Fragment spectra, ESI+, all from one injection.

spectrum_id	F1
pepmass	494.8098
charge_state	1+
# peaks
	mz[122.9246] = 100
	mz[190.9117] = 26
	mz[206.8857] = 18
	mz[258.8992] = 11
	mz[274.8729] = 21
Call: Likely inorganic or metal-containing ion. tR 1.8 min.

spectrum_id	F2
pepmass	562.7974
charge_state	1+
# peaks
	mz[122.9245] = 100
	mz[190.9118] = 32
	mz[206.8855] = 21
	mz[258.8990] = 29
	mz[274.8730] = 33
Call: Likely inorganic or metal-containing ion. tR 1.8 min.

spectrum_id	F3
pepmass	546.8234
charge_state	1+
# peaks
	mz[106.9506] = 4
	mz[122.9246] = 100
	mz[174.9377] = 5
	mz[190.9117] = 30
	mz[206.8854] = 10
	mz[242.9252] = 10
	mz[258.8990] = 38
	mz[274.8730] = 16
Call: Likely inorganic or metal-containing ion. tR 1.8 min.

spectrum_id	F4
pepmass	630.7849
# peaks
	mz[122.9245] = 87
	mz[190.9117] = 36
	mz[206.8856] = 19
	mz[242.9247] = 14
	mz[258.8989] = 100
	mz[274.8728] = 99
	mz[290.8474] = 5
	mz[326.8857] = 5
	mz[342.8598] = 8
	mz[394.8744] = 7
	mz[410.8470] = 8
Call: Likely inorganic or metal-containing ion. tR 1.8 min.

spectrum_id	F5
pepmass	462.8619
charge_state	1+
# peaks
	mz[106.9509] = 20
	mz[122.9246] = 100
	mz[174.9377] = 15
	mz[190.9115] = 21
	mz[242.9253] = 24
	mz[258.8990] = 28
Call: Likely inorganic or metal-containing ion. tR 1.8 min.

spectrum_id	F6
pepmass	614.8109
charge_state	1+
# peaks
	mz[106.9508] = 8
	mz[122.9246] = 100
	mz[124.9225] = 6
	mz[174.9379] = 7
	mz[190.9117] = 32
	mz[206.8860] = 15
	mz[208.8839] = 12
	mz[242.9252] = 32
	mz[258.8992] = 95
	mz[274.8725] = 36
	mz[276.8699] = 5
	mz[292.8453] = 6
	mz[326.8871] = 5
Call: Likely inorganic or metal-containing ion. tR 1.8 min.

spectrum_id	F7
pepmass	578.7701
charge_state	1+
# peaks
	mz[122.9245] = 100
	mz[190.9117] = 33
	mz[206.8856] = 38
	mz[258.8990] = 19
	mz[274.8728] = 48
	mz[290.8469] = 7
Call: Likely inorganic or metal-containing ion. tR 1.8 min.

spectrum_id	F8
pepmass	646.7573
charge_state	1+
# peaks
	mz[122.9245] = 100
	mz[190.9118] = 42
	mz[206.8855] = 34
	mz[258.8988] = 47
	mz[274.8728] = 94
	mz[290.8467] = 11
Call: Likely inorganic or metal-containing ion. tR 1.8 min.

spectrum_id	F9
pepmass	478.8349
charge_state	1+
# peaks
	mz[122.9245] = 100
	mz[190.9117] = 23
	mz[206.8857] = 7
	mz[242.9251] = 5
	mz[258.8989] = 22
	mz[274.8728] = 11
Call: Likely inorganic or metal-containing ion. tR 1.8 min.

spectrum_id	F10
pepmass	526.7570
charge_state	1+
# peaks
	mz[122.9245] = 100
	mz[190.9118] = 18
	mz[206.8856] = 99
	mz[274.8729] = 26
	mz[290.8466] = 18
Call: Likely inorganic or metal-containing ion. tR 1.8 min.

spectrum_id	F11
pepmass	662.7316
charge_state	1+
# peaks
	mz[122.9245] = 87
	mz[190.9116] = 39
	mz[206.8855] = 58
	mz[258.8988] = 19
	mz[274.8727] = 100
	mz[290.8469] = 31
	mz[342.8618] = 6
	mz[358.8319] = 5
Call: Likely inorganic or metal-containing ion. tR 1.8 min.

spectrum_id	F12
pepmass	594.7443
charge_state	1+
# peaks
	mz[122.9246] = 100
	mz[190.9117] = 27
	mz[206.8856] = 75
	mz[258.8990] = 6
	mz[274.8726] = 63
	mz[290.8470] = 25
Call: Likely inorganic or metal-containing ion. tR 1.8 min.

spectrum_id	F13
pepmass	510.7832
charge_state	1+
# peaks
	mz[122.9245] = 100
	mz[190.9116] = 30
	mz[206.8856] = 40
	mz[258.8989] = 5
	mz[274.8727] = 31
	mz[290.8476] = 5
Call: Likely inorganic or metal-containing ion. tR 1.8 min.

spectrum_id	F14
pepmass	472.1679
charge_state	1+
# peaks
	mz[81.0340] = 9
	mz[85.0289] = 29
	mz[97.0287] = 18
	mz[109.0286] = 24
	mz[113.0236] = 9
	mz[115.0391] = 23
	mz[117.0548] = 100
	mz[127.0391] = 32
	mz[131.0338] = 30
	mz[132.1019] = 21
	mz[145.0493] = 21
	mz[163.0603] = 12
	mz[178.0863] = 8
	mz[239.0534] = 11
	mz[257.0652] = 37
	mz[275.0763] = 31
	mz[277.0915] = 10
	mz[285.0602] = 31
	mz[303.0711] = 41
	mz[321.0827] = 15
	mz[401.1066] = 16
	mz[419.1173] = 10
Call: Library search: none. No formula scored well. Fragments with one fitting formula: 127.0391 C6H7O3+, 117.0548 C5H9O3+, 115.0391 C5H7O3+, 113.0236 C5H5O3+, 109.0286 C6H5O2+, 97.0287 C5H5O2+, 85.0289 C4H5O2+, 81.0340 C5H5O+. tR 1.9 min.

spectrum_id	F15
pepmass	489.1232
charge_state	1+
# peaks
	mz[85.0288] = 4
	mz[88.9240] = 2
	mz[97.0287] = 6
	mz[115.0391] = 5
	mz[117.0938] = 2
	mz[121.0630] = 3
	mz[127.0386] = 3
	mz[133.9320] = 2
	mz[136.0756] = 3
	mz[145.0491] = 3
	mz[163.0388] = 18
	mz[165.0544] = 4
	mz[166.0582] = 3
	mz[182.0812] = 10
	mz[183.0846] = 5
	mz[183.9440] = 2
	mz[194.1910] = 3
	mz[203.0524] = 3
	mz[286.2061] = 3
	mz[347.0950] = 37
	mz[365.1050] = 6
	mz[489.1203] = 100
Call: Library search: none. No formula scored well. Fragments with one fitting formula: 115.0391 C5H7O3+, 97.0287 C5H5O2+, 85.0288 C4H5O2+. tR 1.9 min.

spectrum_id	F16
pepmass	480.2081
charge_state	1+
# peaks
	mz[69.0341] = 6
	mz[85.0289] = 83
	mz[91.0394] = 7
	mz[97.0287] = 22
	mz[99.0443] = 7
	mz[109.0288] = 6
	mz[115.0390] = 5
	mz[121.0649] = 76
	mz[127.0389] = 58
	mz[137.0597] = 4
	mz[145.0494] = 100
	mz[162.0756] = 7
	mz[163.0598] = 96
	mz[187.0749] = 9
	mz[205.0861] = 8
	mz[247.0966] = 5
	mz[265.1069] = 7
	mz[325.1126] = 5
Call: Tentatively OCC1OC(OCCc2ccc(OC3OC(CO)C(O)C(O)C3O)cc2)C(O)C(O)C1O or a related isomer (C20H30O12, [M+NH4]+). tR 1.9 min.
Fragment ions: 69.0341 = C4H5O+; 85.0289 = C4H5O2+; 91.0394 = C3H7O3+; 97.0287 = C5H5O2+; 99.0443 = C5H7O2+; 109.0288 = C6H5O2+; 115.0390 = C5H7O3+; 121.0649 = C8H9O+; 127.0389 = C6H7O3+; 137.0597 = C8H9O2+; 145.0494 = C6H9O4+; 162.0756 = C6H12NO4+; 163.0598 = C6H11O5+; 187.0749 = C12H11O2+; 205.0861 = C12H13O3+; 247.0966 = C14H15O4+; 325.1126 = C12H21O10+ (C8H13NO2 lost)

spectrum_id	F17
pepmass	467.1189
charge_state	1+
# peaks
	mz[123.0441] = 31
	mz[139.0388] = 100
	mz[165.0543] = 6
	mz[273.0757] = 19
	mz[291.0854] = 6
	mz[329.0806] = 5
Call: Tentatively Epicatechin-7-glucuronide, O=C(O)C1OC(Oc2cc(O)c3c(c2)OC(c2ccc(O)c(O)c2)C(O)C3)C(O)C(O)C1O or a related isomer (C21H22O12, [M+H]+). tR 1.9 min.
Fragment ions: 123.0441 = C7H7O2+; 139.0388 = C7H7O3+; 165.0543 = C9H9O3+; 273.0757 = C15H13O5+ (C6H10O7 lost); 291.0854 = C15H15O6+ (C6H8O6 lost)

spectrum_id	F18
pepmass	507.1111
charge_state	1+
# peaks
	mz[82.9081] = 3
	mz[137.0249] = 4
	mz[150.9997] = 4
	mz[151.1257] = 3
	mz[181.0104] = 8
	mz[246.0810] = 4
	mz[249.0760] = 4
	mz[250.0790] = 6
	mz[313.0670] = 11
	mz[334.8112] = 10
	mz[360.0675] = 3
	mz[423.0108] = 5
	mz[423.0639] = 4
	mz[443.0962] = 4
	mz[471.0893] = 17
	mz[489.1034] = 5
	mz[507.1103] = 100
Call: Best ion formula, uncertain: C21H24NaO13+. tR 3.3 min.
Fragment ions: 150.9997 = C5H4NaO4+; 181.0104 = C6H6NaO5+; 249.0760 = C13H13O5+; 313.0670 = C15H14NaO6+ (C6H10O7 lost); 443.0962 = C20H20NaO10+ (CH2O2 + H2O lost); 489.1034 = C21H22NaO12+ (H2O lost); 507.1103 = precursor

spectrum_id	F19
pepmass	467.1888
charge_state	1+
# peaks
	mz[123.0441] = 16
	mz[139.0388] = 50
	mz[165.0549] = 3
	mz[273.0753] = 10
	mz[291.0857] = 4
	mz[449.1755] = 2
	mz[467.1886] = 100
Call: C21H32NaO10+; most likely C21H32O10 as [M+Na]+. No structure assigned. This ion alone may not settle the call. tR 3.4 min.
Fragment ions: 123.0441 = C7H7O2+; 139.0388 = C7H7O3+; 165.0549 = C9H9O3+; 291.0857 = C13H16NaO6+ (C8H16O4 lost); 467.1886 = precursor

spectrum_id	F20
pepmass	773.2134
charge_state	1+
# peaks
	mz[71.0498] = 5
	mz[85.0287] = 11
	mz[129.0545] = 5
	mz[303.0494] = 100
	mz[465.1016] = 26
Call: C33H41O21+; most likely C33H40O21 as [M+H]+. No structure assigned. tR 3.4 min.
Chance of each structure for C33H40O21 [M+H]+: 0.08 CC1OC(OC2C(Oc3c(-c4ccc(O)c(O)c4)oc4cc(OC5OC(CO)C(O)C(O)C5O)cc(O)c4c3=O)OC(CO)C(O)C2O)C(O)C(O)C1O; 0.04 CC1OC(OCC2OC(Oc3c(-c4ccc(O)cc4)oc4cc(O)c(OC5OC(CO)C(O)C(O)C5O)c(O)c4c3=O)C(O)C(O)C2O)C(O)C(O)C1O; 0.03 CC1OC(OCC2OC(Oc3cc(O)c4c(=O)c(OC5OC(CO)C(O)C(O)C5O)c(-c5ccc(O)c(O)c5)oc4c3)C(O)C(O)C2O)C(O)C(O)C1O; 0.85 not listed
Fragment ions: 71.0498 = C4H7O+; 85.0287 = C4H5O2+; 129.0545 = C6H9O3+; 303.0494 = C15H11O7+; 465.1016 = C21H21O12+

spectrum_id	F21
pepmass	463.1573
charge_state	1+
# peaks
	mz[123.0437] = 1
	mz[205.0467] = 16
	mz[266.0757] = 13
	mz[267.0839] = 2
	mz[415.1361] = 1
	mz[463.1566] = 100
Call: [M+Na]+ of C21H28O10; best candidate, uncertain: COc1cc(C(O)C(CO)Oc2c(OC)cc(C(O)C(O)CO)cc2OC)ccc1O. tR 3.6 min.
Chance of each structure for C21H28O10 [M+Na]+: 0.61 COc1cc(C(O)C(CO)Oc2c(OC)cc(C(O)C(O)CO)cc2OC)ccc1O; 0.39 not listed
Fragment ions: 123.0437 = C7H7O2+; 205.0467 = C9H10NaO4+; 266.0757 = C11H15NaO6+•; 267.0839 = C11H16NaO6+ (C10H12O4 lost); 415.1361 = C20H24NaO8+ (CH4O2 lost); 463.1566 = precursor

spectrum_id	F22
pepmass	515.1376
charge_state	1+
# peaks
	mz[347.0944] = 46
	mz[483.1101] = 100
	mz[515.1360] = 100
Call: Best ion formula, uncertain: C20H28NaO14+. tR 3.8 min.
Fragment ions: 347.0944 = C12H20NaO10+ (C8H8O4 lost); 483.1101 = C19H24NaO13+ (CH4O lost); 515.1360 = precursor

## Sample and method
Organism or sample type: Ilex verticillata
MS platform: Orbitrap Fusion
Study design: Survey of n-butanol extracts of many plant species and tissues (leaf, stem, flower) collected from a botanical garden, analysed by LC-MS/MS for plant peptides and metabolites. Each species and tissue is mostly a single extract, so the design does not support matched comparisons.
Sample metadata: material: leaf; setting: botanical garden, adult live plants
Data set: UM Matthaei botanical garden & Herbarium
Keywords: Plant peptides
